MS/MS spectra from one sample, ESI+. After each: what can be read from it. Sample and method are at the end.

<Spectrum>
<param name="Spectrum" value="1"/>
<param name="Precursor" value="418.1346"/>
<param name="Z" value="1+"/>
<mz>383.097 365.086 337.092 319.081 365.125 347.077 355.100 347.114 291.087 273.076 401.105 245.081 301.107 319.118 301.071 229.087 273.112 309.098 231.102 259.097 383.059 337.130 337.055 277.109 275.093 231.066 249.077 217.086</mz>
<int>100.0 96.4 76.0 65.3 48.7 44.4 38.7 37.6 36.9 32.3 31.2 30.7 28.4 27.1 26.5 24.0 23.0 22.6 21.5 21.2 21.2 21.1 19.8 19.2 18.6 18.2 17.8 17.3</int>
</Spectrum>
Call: Best ion formula, uncertain: C17H24NO11+. Eluted at 67 s.
Fragment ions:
- 347.077 = C17H15O8+ loss of H9NO3
- 337.092 = C16H17O8+ loss of CH7NO3
- 319.081 = C16H15O7+ loss of CH9NO4
- 309.098 = C15H17O7+
- 301.071 = C16H13O6+
- 291.087 = C15H15O6+
- 277.109 = C15H17O5+
- 275.093 = C15H15O5+
- 273.112 = C16H17O4+
- 273.076 = C15H13O5+
- 259.097 = C15H15O4+
- 249.077 = C13H13O5+
- 231.102 = C14H15O3+
- 229.087 = C14H13O3+
- 217.086 = C13H13O3+

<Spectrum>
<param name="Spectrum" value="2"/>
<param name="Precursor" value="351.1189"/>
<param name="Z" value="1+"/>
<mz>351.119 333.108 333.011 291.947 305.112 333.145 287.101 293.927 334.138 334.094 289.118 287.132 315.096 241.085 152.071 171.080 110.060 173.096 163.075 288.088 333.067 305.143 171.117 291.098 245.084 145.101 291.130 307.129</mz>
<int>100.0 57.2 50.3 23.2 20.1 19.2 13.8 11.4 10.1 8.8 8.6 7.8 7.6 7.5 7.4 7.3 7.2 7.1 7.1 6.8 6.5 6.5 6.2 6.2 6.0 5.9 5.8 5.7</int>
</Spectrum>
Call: Best ion formula, uncertain: C16H19N2O7+. Eluted at 65 s.

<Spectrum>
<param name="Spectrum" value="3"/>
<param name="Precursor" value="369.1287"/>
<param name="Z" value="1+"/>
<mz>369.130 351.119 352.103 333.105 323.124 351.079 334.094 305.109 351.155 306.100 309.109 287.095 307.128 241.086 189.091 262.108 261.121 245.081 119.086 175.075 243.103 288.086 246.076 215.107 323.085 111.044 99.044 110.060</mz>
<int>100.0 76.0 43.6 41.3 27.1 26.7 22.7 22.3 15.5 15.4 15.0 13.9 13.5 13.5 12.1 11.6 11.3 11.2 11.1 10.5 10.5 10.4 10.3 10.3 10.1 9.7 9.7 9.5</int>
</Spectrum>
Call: The ion is C16H21N2O8+. A better scan would help confirm this. Eluted at 65 s.
Fragment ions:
- 369.130 = C16H21N2O8+ (precursor)
- 352.103 = C16H18NO8+ loss of NH3
- 351.119 = C16H19N2O7+ loss of H2O
- 334.094 = C16H16NO7+ loss of H2O + NH3
- 323.124 = C15H19N2O6+ loss of CH2O2
- 309.109 = C14H17N2O6+ loss of C2H4O2
- 262.108 = C14H16NO4+
- 246.076 = C13H12NO4+
- 245.081 = C14H13O4+
- 243.103 = C15H15O3+
- 241.086 = C15H13O3+
- 215.107 = C14H15O2+
- 189.091 = C12H13O2+
- 175.075 = C11H11O2+
- 119.086 = C9H11+
- 111.044 = C6H7O2+
- 110.060 = C6H8NO+
- 99.044 = C5H7O2+

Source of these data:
Source given for the study: environmental samples
MS platform: Q Exactive
Preparation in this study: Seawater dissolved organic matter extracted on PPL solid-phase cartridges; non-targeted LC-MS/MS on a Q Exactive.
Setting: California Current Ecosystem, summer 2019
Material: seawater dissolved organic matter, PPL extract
Extract: PPL solid-phase extraction
Study: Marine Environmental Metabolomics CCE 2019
